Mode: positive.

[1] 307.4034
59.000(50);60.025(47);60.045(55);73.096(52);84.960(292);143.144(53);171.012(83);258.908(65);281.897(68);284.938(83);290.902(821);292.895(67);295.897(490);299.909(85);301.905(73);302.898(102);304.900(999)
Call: No confident match or formula. Elutes at 30 s.

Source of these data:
Mass spectrometer: Q Exactive
Study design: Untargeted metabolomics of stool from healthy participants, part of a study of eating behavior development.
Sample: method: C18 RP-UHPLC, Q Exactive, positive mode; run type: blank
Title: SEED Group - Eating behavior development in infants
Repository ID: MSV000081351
